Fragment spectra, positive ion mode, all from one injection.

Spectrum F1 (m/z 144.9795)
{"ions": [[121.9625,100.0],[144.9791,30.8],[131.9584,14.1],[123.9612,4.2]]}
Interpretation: Likely inorganic or metal-containing ion. A better scan would help confirm this. tR 7.5 min.

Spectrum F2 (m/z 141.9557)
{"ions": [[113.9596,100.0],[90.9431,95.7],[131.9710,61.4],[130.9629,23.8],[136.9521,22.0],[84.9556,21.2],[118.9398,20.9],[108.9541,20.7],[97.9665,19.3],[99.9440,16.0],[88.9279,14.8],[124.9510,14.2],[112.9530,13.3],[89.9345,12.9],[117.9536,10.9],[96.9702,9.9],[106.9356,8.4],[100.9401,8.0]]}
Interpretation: Likely inorganic or metal-containing ion. tR 7.5 min.

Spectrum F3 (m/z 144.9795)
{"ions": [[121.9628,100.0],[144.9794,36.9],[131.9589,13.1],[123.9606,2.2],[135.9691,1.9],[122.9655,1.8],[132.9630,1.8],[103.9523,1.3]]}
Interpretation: Likely inorganic or metal-containing ion. A better scan would help confirm this. tR 7.5 min.

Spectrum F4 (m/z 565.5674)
{"ions": [[565.5671,100.0,"precursor"],[310.3101,91.0,"C20H40NO+"],[282.2783,80.2,"C18H36NO+"],[327.3360,22.1,"C20H43N2O+"],[283.2809,20.3],[311.3135,17.1],[309.3251,12.9,"C20H41N2+"],[299.3057,11.6,"C18H39N2O+"],[281.2936,11.6,"C18H37N2+"],[328.3434,8.4],[300.3093,5.9],[264.2898,3.1],[310.2372,3.1],[284.2887,3.0],[111.0614,2.9],[264.2612,2.8],[200.9770,2.8],[131.0663,2.2]]}
Interpretation: [M+H]+ of C36H72N2O2; probably N-[2-(hexadecanoylamino)ethyl]octadecanamide, CCCCCCCCCCCCCCCCCC(=O)NCCNC(=O)CCCCCCCCCCCCCCC or a near isomer. tR 7.4 min.
Candidates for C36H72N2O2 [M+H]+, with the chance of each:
N-[2-(hexadecanoylamino)ethyl]octadecanamide, CCCCCCCCCCCCCCCCCC(=O)NCCNC(=O)CCCCCCCCCCCCCCC, p=72%
none of these, p=28%

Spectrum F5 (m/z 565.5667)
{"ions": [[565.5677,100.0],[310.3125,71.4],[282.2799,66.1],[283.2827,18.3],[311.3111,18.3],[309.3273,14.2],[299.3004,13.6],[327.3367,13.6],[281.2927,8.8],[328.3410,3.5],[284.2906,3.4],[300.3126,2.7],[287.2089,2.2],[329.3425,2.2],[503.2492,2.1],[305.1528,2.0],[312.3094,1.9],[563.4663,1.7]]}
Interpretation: Composition C36H73N2O2+; not identified further. tR 7.4 min.

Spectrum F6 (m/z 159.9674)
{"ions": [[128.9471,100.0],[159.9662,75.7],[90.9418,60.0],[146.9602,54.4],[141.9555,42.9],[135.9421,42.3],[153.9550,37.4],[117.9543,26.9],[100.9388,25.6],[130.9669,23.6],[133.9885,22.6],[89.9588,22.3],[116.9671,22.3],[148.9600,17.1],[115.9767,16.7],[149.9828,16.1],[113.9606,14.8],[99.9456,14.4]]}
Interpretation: Likely inorganic or metal-containing ion. A better scan would help confirm this. tR 7.6 min.

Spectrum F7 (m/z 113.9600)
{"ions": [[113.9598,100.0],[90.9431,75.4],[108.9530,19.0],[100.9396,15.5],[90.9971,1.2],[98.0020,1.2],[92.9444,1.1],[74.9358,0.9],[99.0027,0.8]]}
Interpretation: Likely inorganic or metal-containing ion. tR 7.5 min.

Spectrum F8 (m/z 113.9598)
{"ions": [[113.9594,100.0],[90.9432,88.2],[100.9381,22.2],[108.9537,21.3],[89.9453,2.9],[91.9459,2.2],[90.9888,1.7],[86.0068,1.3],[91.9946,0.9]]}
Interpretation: Likely inorganic or metal-containing ion. tR 7.6 min.

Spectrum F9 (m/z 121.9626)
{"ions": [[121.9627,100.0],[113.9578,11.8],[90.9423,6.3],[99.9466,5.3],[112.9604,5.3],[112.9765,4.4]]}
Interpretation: Likely inorganic or metal-containing ion. tR 7.5 min.

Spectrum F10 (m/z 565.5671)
{"ions": [[565.5675,100.0,"precursor"],[310.3107,89.6,"C20H40NO+"],[282.2784,72.0,"C18H36NO+"],[327.3441,17.8],[299.3098,17.2],[309.3277,16.8,"C20H41N2+"],[283.2837,14.4],[281.2981,13.7],[284.2870,13.6],[311.3166,8.1],[563.3764,4.0],[300.3027,3.1],[424.1354,2.7],[328.3405,2.6],[161.1313,2.4],[230.9026,2.3],[269.2612,2.1],[560.7296,2.0]]}
Interpretation: [M+H]+ of C36H72N2O2; probably N-[2-(hexadecanoylamino)ethyl]octadecanamide, CCCCCCCCCCCCCCCCCC(=O)NCCNC(=O)CCCCCCCCCCCCCCC or a near isomer. tR 7.4 min.
Candidates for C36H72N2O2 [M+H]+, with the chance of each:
N-[2-(hexadecanoylamino)ethyl]octadecanamide, CCCCCCCCCCCCCCCCCC(=O)NCCNC(=O)CCCCCCCCCCCCCCC, p=71%
none of these, p=29%

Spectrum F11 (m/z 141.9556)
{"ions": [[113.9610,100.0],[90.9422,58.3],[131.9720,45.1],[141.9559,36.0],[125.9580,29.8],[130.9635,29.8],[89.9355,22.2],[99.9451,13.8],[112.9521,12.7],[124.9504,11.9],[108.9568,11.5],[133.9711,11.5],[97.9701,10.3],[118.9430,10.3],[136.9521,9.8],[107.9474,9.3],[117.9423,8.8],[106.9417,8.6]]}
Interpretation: Likely inorganic or metal-containing ion. tR 7.5 min.

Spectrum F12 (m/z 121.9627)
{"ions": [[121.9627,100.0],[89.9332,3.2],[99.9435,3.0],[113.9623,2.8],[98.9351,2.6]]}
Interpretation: Likely inorganic or metal-containing ion. A better scan would help confirm this. tR 7.5 min.

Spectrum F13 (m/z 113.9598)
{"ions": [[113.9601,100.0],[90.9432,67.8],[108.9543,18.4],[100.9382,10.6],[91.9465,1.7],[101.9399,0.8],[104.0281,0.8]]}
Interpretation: Likely inorganic or metal-containing ion. tR 7.6 min.

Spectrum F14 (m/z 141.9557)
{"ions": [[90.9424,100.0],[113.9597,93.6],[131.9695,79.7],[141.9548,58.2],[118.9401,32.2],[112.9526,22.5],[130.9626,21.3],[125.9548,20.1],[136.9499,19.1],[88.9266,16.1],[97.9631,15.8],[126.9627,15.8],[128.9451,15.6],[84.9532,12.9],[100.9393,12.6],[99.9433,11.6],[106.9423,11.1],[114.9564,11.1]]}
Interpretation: Likely inorganic or metal-containing ion. tR 7.6 min.

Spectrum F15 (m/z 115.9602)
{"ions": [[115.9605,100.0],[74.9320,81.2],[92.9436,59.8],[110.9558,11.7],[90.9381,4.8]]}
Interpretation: Likely inorganic or metal-containing ion. tR 7.5 min.

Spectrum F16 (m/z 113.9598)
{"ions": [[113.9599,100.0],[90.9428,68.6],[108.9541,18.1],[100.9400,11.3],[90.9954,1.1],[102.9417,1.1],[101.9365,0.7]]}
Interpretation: Likely inorganic or metal-containing ion. tR 7.6 min.

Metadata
Sample origin: Homo sapiens
Acquired on: maXis
Sample metadata: material: skin; clinical group: healthy
Study: DrugMetabolism
Repository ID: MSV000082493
